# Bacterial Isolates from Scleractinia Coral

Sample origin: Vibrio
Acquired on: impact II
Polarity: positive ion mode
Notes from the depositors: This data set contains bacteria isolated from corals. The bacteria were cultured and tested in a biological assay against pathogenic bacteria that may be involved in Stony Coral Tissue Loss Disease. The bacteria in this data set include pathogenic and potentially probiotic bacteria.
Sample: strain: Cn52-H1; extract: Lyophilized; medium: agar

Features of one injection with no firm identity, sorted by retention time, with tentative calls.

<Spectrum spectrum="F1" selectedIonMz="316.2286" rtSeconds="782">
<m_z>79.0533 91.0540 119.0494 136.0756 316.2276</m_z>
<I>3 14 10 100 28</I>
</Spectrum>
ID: The ion is C20H30NO2+. A better scan would help confirm this. Estimated probability 0.91.
Assigned peaks: 91.0540 C7H7+ | 119.0494 C8H7O+ (loss of C12H23NO) | 136.0756 C8H10NO+ (loss of C12H20O) | 316.2276 C20H30NO2+ precursor

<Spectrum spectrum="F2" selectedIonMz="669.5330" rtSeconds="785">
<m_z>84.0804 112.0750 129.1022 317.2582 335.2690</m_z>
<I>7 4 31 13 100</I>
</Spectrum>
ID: Tentative composition C40H69N4O4+. Class: Carboxylic acids and derivatives. Estimated probability 0.74.
Assigned peaks: 84.0804 C5H10N+ | 129.1022 C6H13N2O+ | 317.2582 C20H33N2O+ | 335.2690 C20H35N2O2+

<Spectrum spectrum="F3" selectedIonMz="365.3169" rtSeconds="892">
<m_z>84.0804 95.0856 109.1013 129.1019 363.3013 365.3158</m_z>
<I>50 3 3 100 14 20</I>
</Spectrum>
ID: C22H41N2O2+; most likely C22H40N2O2 as [M+H]+. No structure assigned. Class: Carboxylic acids and derivatives. Estimated probability 0.77.
Candidates for C22H40N2O2 [M+H]+, with the chance of each: CCCCCCCCCCCCCC=CC(=O)NC1CCCCNC1=O (in silico): 0.17 | none of these: 0.83
Assigned peaks: 84.0804 C5H10N+ | 129.1019 C6H13N2O+ | 365.3158 C22H41N2O2+ precursor

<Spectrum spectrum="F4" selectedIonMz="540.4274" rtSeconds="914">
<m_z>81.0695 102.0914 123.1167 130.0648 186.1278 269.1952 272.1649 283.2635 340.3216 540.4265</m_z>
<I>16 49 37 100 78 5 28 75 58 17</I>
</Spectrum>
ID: The ion is C31H58NO6+. Class: Fatty Acyls. A better scan would help confirm this. Estimated probability 0.97.
Assigned peaks: 81.0695 C6H9+ | 102.0914 C5H12NO+ | 123.1167 C9H15+ | 130.0648 C9H8N+ | 186.1278 C13H16N+ | 272.1649 C17H22NO2+ | 283.2635 C18H35O2+ | 340.3216 C21H42NO2+ | 540.4265 C31H58NO6+ precursor

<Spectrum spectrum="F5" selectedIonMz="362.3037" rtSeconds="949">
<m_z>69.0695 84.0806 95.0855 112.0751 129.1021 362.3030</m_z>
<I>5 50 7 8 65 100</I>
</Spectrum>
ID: By mass alone: 129.1021 C6H13N2O+, 95.0855 C7H11+, 84.0806 C5H10N+, 69.0695 C5H9+. Commonly read as 84.0806 (lysine or pipecolate immonium), though other structures fit.

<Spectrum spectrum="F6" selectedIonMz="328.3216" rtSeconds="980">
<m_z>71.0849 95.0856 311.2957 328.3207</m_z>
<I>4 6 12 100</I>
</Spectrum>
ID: The ion is C20H42NO2+.

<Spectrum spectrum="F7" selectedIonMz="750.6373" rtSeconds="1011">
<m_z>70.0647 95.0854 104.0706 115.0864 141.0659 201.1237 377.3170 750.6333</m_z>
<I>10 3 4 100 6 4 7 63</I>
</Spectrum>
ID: By mass alone: 141.0659 C6H9N2O2+, 115.0864 C5H11N2O+, 70.0647 C4H8N+. Formula candidates: C44H84N3O6+ (100% of fragment height).

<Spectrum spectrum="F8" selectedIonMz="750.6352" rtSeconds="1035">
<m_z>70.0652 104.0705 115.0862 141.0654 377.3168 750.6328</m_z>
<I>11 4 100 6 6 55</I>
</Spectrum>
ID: By mass alone: 141.0654 C6H9N2O2+, 115.0862 C5H11N2O+, 70.0652 C4H8N+.

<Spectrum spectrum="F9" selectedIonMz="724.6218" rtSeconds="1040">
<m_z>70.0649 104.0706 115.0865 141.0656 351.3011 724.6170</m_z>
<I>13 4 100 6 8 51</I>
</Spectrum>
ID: By mass alone: 141.0656 C6H9N2O2+, 115.0865 C5H11N2O+, 70.0649 C4H8N+. Formula candidates: C42H82N3O6+ (100% of fragment height).

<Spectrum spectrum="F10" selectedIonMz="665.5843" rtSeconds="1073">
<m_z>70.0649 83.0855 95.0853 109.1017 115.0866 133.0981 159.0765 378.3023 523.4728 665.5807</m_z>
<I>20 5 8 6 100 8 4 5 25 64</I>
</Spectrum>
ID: [M+H]+ of C40H76N2O5; a weak lead is CCCCCCCCCC=CCCCCCCCCCC(=O)OC(CCCCCC)CCCCCCC(=O)NC(CCCN)C(=O)O or something close to it. Class: Carboxylic acids and derivatives. Estimated probability 0.53.
Assigned peaks: 70.0649 C4H8N+ | 83.0855 C6H11+ | 95.0853 C7H11+ | 109.1017 C8H13+ | 115.0866 C5H11N2O+ | 523.4728 C33H63O4+ (loss of C7H14N2O) | 665.5807 C40H77N2O5+ precursor

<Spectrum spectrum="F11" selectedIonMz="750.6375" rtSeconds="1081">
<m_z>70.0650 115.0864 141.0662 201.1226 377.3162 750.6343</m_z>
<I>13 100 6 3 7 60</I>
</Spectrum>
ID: By mass alone: 141.0662 C6H9N2O2+, 115.0864 C5H11N2O+, 70.0650 C4H8N+. Formula candidates: C44H84N3O6+ (100% of fragment height).

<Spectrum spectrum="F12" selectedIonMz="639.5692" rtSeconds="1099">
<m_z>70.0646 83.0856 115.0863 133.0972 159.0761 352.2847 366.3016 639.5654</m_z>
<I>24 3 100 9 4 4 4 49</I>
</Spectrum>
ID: C38H75N2O5+; most likely C38H74N2O5 as [M+H]+. No structure assigned. Class: Carboxylic acids and derivatives. Estimated probability 0.99.
Candidates for C38H74N2O5 [M+H]+, with the chance of each: CCCCCCCCCCCCCCCCC(=O)OC(CCCCCCCCCCCCC)CC(=O)NC(CCCN)C(=O)O (in silico): 0.08 | CCCCCCCCCCCCCCCCC(=O)OC(CCCCCCCC)CCCCCCC(=O)NC(CCCN)C(=O)O: 0.03 | CC(C)CCCCCCCCCCCCCC(=O)OC(CCCCCCCCCCC(C)C)CC(=O)NC(CCCN)C(=O)O (in silico): 0.03 | none of these: 0.86
Assigned peaks: 70.0646 C4H8N+ | 115.0863 C5H11N2O+ | 133.0972 C5H13N2O2+ | 159.0761 C6H11N2O3+ | 352.2847 C21H38NO3+ | 639.5654 C38H75N2O5+ precursor

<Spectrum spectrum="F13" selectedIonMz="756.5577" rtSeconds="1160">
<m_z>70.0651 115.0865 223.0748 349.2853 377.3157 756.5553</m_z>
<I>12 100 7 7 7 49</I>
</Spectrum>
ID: Tentative composition C48H71N5NaO+. A better scan would help confirm this. Estimated probability 0.70.
Assigned peaks: 70.0651 C4H8N+ | 115.0865 C5H11N2O+ | 756.5553 C48H71N5NaO+ precursor

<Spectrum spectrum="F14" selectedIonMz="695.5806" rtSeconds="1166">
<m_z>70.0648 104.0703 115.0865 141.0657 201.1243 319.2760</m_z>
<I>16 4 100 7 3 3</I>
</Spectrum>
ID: By mass alone: 141.0657 C6H9N2O2+, 115.0865 C5H11N2O+, 70.0648 C4H8N+. Commonly read as 70.0648 (proline immonium), though other structures fit.

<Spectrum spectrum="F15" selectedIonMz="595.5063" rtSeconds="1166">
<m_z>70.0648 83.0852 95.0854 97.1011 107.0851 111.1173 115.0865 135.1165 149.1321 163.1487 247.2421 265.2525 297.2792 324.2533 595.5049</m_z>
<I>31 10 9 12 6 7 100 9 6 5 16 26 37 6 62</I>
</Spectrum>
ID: [M+H]+ of C35H66N2O5; a weak lead is CCCCCCCCC=CCCCCCCCC(=O)OC(CCCCC)CCCCCC(=O)NC(CCCN)C(=O)O or something close to it. Class: Carboxylic acids and derivatives. Estimated probability 0.51.
Candidates for C35H66N2O5 [M+H]+, with the chance of each: CCCCCCC=CCCCCCCCC(=O)OC(CCCCCC)CCCCCCC(=O)NC(CCCN)C(=O)O: 0.19 | CCCCCCCCC=CCCCCCCCC(=O)OC(CCCCC)CCCCCC(=O)NC(CCCN)C(=O)O: 0.12 | CCCCC=CCCCCCCCC(=O)OC(CCCCCCCC)CCCCCCC(=O)NC(CCCN)C(=O)O: 0.09 | CCCCCC=CCCCCCCCC(=O)OC(CCCCCCC)CCCCCCC(=O)NC(CCCN)C(=O)O: 0.06 | CCCC=CCCCCCCCC(=O)OC(CCCCCCCC)CCCCCCCC(=O)NC(CCCN)C(=O)O: 0.04 | none of these: 0.50
Assigned peaks: 70.0648 C4H8N+ | 83.0852 C6H11+ | 95.0854 C7H11+ | 97.1011 C7H13+ | 107.0851 C8H11+ | 111.1173 C8H15+ | 115.0865 C5H11N2O+ | 135.1165 C10H15+ | 149.1321 C11H17+ | 163.1487 C12H19+ | 247.2421 C18H31+ | 265.2525 C18H33O+ | 297.2792 C19H37O2+ | 324.2533 C19H34NO3+ | 595.5049 C35H67N2O5+ precursor

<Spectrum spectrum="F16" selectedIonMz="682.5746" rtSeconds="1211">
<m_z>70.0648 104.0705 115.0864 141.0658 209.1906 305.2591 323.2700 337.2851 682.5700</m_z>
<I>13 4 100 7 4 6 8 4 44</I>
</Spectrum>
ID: By mass alone: 141.0658 C6H9N2O2+, 115.0864 C5H11N2O+, 70.0648 C4H8N+. Formula candidates: C39H76N3O6+ (94% of fragment height).

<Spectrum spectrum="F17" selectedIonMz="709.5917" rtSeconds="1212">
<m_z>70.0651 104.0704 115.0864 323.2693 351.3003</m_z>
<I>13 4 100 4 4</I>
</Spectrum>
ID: By mass alone: 115.0864 C5H11N2O+, 70.0651 C4H8N+. Formula candidates: C45H77N2O4+ (95% of fragment height).

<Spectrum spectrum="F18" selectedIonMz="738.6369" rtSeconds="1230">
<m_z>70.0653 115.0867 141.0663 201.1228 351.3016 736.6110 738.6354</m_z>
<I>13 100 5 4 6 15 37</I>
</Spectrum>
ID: By mass alone: 115.0867 C5H11N2O+, 70.0653 C4H8N+. Formula candidates: C43H84N3O6+ (84% of fragment height).

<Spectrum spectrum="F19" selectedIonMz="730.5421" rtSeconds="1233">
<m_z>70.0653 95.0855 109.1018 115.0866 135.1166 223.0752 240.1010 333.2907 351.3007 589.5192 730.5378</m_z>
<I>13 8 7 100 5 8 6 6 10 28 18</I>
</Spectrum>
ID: Tentative composition C40H77NO8P+. A better scan would help confirm this. Much of the strong signal is not assigned to this ion.
